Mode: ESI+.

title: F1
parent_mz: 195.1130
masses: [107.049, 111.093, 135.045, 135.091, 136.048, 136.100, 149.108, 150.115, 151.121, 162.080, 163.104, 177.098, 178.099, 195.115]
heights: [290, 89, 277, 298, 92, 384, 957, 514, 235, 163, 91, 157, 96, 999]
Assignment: C10H15N2O2+; most likely C10H14N2O2 as [M+H]+. No structure assigned. Observed at 2.2 min.
Peak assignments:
  107.049: C7H7O+
  111.093: C6H11N2+
  135.045: C8H7O2+
  135.091: C8H11N2+
  149.108: C9H13N2+

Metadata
Species: Bacillus subtilis
Acquired on: maXis
Study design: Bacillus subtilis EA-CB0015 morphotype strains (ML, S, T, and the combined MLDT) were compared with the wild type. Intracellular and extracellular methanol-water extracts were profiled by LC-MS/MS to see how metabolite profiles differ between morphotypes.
Strain: EA-CB0015
Genotype: morphotype S
Project: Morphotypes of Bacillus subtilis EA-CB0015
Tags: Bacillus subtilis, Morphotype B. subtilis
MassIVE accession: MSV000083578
